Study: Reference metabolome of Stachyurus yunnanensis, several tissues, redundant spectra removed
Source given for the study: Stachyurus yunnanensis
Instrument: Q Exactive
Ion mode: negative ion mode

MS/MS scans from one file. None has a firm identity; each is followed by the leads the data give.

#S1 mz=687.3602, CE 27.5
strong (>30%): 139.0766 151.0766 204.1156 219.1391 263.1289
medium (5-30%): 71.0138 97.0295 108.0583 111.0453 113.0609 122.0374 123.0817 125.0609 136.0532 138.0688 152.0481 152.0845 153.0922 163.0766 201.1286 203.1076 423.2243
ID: Best ion formula, uncertain: C34H55O14-. Confidence 0.65.
Assigned peaks: 71.0138 = C3H3O2-; 97.0295 = C5H5O2-; 111.0453 = C6H7O2-; 113.0609 = C6H9O2-; 123.0817 = C8H11O-; 125.0609 = C7H9O2-; 138.0688 = C8H10O2-•; 139.0766 = C8H11O2-; 151.0766 = C9H11O2-; 152.0845 = C9H12O2-•; 153.0922 = C9H13O2-; 163.0766 = C10H11O2-; 201.1286 = C14H17O-; 203.1076 = C13H15O2-; 204.1156 = C13H16O2-•; 219.1391 = C14H19O2-; 263.1289 = C15H19O4-; 423.2243 = C19H35O10-

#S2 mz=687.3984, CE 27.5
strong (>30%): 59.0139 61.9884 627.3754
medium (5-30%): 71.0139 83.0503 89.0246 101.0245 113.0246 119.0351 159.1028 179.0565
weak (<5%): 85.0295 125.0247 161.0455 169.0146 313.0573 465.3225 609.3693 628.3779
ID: Best ion formula, uncertain: C35H59O13-. Confidence 0.87.
Assigned peaks: 59.0139 = C2H3O2-; 71.0139 = C3H3O2-; 83.0503 = C5H7O-; 85.0295 = C4H5O2-; 89.0246 = C3H5O3-; 101.0245 = C4H5O3-; 113.0246 = C5H5O3-; 119.0351 = C4H7O4-; 125.0247 = C6H5O3-; 159.1028 = C8H15O3-; 169.0146 = C7H5O5-; 179.0565 = C6H11O6-; 627.3754 = C33H55O11- (C2H4O2 lost)

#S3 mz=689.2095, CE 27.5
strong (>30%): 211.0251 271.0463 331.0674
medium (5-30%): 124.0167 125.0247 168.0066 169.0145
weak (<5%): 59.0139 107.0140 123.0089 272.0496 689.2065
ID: Ranked ion formulas (unconfirmed): C34H33N4O12- (score 0.12, explains 100%). Low-mass fragments fit 125.0247 C6H5O3-.

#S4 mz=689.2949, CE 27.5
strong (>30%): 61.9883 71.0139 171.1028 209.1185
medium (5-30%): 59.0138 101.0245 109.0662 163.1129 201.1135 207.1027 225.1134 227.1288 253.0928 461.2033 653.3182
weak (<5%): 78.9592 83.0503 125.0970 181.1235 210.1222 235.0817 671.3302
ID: Low-mass fragments fit 171.1028 C9H15O3-, 163.1129 C11H15O-, 109.0662 C7H9O-, 101.0245 C4H5O3-, 71.0139 C3H3O2-, 59.0138 C2H3O2-.

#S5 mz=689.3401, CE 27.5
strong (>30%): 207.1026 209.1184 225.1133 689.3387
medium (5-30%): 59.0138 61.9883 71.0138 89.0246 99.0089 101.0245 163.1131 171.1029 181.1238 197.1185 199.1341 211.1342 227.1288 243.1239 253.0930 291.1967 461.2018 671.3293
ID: Tentatively the lipid MGDG 24:4;O5 (C33H54O15, [M-H]-). Confidence 0.74.
Assigned peaks: 59.0138 = C2H3O2-; 71.0138 = C3H3O2-; 89.0246 = C3H5O3-; 99.0089 = C4H3O3-; 101.0245 = C4H5O3-; 163.1131 = C11H15O-; 171.1029 = C9H15O3-; 181.1238 = C11H17O2-; 197.1185 = C11H17O3-; 199.1341 = C11H19O3-; 207.1026 = C12H15O3-; 209.1184 = C12H17O3-; 211.1342 = C12H19O3-; 225.1133 = C12H17O4-; 227.1288 = C12H19O4-; 243.1239 = C12H19O5-; 253.0930 = C9H17O8-; 291.1967 = C18H27O3-; 461.2018 = C21H33O11-; 671.3293 = C33H51O14- (H2O lost); 689.3387 = C33H53O15- precursor

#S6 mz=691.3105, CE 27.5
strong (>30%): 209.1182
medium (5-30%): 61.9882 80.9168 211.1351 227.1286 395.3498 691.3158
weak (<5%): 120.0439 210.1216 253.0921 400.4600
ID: No annotation.

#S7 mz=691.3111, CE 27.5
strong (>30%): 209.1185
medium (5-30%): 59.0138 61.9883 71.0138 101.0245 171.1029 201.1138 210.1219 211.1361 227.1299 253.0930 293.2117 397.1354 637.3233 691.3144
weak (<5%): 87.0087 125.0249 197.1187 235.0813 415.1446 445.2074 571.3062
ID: Low-mass fragments fit 171.1029 C9H15O3-, 101.0245 C4H5O3-, 71.0138 C3H3O2-, 59.0138 C2H3O2-.

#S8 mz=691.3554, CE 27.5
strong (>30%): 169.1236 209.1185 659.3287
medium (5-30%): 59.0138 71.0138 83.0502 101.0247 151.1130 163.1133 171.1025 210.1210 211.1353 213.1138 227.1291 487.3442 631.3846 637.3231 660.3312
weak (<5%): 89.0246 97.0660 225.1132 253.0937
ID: Tentatively the lipid MGDG 24:3;O5 (C33H56O15, [M-H]-). Confidence 0.55.
Assigned peaks: 59.0138 = C2H3O2-; 71.0138 = C3H3O2-; 83.0502 = C5H7O-; 89.0246 = C3H5O3-; 97.0660 = C6H9O-; 101.0247 = C4H5O3-; 151.1130 = C10H15O-; 163.1133 = C11H15O-; 169.1236 = C10H17O2-; 171.1025 = C9H15O3-; 209.1185 = C12H17O3-; 213.1138 = C11H17O4-; 225.1132 = C12H17O4-; 227.1291 = C12H19O4-; 253.0937 = C9H17O8-; 487.3442 = C30H47O5-; 637.3231 = C33H49O12- (3 H2O lost); 659.3287 = C32H51O14- (CH4O lost)

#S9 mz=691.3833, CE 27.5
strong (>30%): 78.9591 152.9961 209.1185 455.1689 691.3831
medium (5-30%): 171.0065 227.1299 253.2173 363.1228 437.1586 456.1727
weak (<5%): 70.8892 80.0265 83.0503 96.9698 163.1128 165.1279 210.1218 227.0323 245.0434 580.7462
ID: Best ion formula, uncertain: C34H60O12P-.
Assigned peaks: 78.9591 = O3P-; 83.0503 = C5H7O-; 152.9961 = C3H6O5P-; 163.1128 = C11H15O-; 171.0065 = C3H8O6P-; 209.1185 = C12H17O3-; 227.1299 = C12H19O4-; 253.2173 = C16H29O2-; 437.1586 = C18H30O10P-; 455.1689 = C18H32O11P-; 691.3831 = C34H60O12P- precursor

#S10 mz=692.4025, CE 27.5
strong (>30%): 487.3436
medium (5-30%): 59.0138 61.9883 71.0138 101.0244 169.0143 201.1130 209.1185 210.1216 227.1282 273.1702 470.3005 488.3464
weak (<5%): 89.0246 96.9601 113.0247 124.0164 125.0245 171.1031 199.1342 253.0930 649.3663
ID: Low-mass fragments fit 101.0244 C4H5O3-, 71.0138 C3H3O2-, 59.0138 C2H3O2-.

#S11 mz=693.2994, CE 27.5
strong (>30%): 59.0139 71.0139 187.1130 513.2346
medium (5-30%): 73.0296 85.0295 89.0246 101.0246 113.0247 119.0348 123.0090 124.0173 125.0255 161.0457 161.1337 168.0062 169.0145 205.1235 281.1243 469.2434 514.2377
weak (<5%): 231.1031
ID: Ranked ion formulas (unconfirmed): C31H49O17- (score 0.44, explains 94%). Low-mass fragments fit 161.1337 C12H17-, 113.0247 C5H5O3-, 101.0246 C4H5O3-, 89.0246 C3H5O3-, 85.0295 C4H5O2-, 73.0296 C3H5O2-, 71.0139 C3H3O2-, 59.0139 C2H3O2-.

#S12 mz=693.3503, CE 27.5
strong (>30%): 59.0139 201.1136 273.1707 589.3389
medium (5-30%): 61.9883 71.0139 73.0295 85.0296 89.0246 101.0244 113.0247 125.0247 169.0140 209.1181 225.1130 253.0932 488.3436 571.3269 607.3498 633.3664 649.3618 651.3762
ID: Ranked ion formulas (unconfirmed): C36H53O13- (score 0.64, explains 92%); C37H49N4O9- (score 0.11, explains 97%). Under C36H53O13-: peaks explained: 649.3618 C35H53O11-, 607.3498 C33H51O10-, 589.3389 C33H49O9-, 571.3269 C33H47O8-, 273.1707 C14H25O5-, 253.0932 C9H17O8-, 225.1130 C12H17O4-, 209.1181 C12H17O3-, 201.1136 C10H17O4-, 169.0140 C7H5O5-, 125.0247 C6H5O3-, 113.0247 C5H5O3-, 101.0244 C4H5O3-, 89.0246 C3H5O3-, 85.0296 C4H5O2-, 73.0295 C3H5O2-, 71.0139 C3H3O2-, 59.0139 C2H3O2-. Neutral losses: C3H2O3 to 607.3498.

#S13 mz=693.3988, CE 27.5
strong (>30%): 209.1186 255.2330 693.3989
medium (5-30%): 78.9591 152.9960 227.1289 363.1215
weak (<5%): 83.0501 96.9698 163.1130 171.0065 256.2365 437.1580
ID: Best ion formula, uncertain: C34H62O12P-.
Assigned peaks: 78.9591 = O3P-; 152.9960 = C3H6O5P-; 209.1186 = C12H17O3-; 227.1289 = C12H19O4-; 255.2330 = C16H31O2-; 363.1215 = C15H24O8P-; 437.1580 = C18H30O10P-; 693.3989 = C34H62O12P- precursor

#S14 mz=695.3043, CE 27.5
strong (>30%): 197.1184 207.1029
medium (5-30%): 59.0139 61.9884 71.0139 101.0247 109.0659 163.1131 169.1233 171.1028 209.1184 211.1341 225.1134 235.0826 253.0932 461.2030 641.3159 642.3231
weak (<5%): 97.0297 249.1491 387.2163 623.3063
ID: Low-mass fragments fit 171.1028 C9H15O3-, 163.1131 C11H15O-, 109.0659 C7H9O-, 101.0247 C4H5O3-, 71.0139 C3H3O2-, 59.0139 C2H3O2-.

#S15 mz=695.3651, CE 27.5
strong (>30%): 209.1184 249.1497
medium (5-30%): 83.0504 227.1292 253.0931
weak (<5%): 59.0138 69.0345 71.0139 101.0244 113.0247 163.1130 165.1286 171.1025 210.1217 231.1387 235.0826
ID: Best ion formula, uncertain: C36H55O13-. Confidence 0.77.
Assigned peaks: 59.0138 = C2H3O2-; 83.0504 = C5H7O-; 209.1184 = C12H17O3-; 227.1292 = C12H19O4-; 231.1387 = C15H19O2-; 249.1497 = C15H21O3-; 253.0931 = C9H17O8-

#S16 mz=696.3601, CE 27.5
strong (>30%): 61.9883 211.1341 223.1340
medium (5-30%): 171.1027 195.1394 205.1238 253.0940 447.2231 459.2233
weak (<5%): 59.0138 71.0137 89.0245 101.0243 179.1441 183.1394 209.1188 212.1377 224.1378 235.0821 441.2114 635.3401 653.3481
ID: Best ion formula, uncertain: C35H54NO13-. Confidence 0.51.
Assigned peaks: 59.0138 = C2H3O2-; 171.1027 = C9H15O3-; 183.1394 = C11H19O2-; 195.1394 = C12H19O2-; 205.1238 = C13H17O2-; 211.1341 = C12H19O3-; 223.1340 = C13H19O3-; 253.0940 = C9H17O8-; 447.2231 = C21H35O10-; 459.2233 = C22H35O10-

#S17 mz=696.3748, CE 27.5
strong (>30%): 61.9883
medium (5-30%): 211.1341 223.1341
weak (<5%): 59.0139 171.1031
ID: Ranked ion formulas (unconfirmed): C39H54NO10- (score 0.64, explains 100%). Under C39H54NO10-: assigned ions: 223.1341 C13H19O3-, 211.1341 C12H19O3-.

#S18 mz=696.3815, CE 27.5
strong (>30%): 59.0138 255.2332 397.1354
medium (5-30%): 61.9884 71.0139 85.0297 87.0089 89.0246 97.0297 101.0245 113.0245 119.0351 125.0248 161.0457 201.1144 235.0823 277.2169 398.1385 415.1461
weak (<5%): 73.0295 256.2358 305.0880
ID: Low-mass fragments fit 161.0457 C6H9O5-, 125.0248 C6H5O3-, 119.0351 C4H7O4-, 113.0245 C5H5O3-, 101.0245 C4H5O3-, 97.0297 C5H5O2-, 89.0246 C3H5O3-, 87.0089 C3H3O3-, 85.0297 C4H5O2-, 71.0139 C3H3O2-, 59.0138 C2H3O2-.

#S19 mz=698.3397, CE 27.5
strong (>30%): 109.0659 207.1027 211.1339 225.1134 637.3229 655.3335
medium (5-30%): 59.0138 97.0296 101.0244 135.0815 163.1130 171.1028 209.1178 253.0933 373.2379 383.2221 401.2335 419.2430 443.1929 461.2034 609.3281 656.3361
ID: Ranked ion formulas (unconfirmed): C34H52NO14- (score 0.74, explains 97%). Under C34H52NO14-: main product ions: 655.3335 C33H51O13-, 637.3229 C33H49O12-, 609.3281 C32H49O11-, 461.2034 C21H33O11-, 443.1929 C21H31O10-, 419.2430 C24H35O6-, 401.2335 C24H33O5-, 383.2221 C24H31O4-, 373.2379 C23H33O4-, 253.0933 C9H17O8-, 225.1134 C12H17O4-, 211.1339 C12H19O3-, 209.1178 C12H17O3-, 207.1027 C12H15O3-, 171.1028 C9H15O3-, 163.1130 C11H15O-, 135.0815 C9H11O-, 109.0659 C7H9O-, 101.0244 C4H5O3-, 97.0296 C5H5O2-, 59.0138 C2H3O2-. Neutral losses: HNCO to 655.3335.

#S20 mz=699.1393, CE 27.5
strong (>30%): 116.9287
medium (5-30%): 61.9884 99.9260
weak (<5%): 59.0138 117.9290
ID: Likely inorganic or metal-containing ion. Confidence 0.65.

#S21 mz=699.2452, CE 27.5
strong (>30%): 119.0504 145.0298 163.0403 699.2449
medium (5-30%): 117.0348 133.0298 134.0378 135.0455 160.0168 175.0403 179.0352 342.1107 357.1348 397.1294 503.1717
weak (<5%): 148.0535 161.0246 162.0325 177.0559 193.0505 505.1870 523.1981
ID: Tentatively carolignan X, COc1cc(C=CC(=O)OCCCc2ccc(OC(COC(=O)C=Cc3ccc(O)cc3)C(O)c3ccc(O)c(OC)c3)c(OC)c2)ccc1O (C39H40O12, [M-H]-). Confidence 0.51.
Ranked candidates for C39H40O12 [M-H]-: carolignan X, COc1cc(C=CC(=O)OCCCc2ccc(OC(COC(=O)C=Cc3ccc(O)cc3)C(O)c3ccc(O)c(OC)c3)c(OC)c2)ccc1O, p=0.51; not listed, p=0.49
Assigned peaks: 117.0348 = C8H5O-; 119.0504 = C8H7O-; 133.0298 = C8H5O2-; 135.0455 = C8H7O2-; 145.0298 = C9H5O2-; 161.0246 = C9H5O3-; 163.0403 = C9H7O3-; 175.0403 = C10H7O3-; 179.0352 = C9H7O4-; 357.1348 = C20H21O6-; 397.1294 = C22H21O7-; 503.1717 = C29H27O8-; 523.1981 = C29H31O9-; 699.2449 = C39H39O12- precursor

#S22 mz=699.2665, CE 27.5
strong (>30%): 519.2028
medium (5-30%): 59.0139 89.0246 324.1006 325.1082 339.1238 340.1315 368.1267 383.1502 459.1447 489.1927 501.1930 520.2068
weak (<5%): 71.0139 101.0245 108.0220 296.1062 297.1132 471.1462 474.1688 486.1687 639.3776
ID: Ranked ion formulas (unconfirmed): C37H39N4O10- (score 0.08, explains 100%). Neutral losses: C6H12O6 to 519.2028. Low-mass fragments fit 89.0246 C3H5O3-, 59.0139 C2H3O2-.
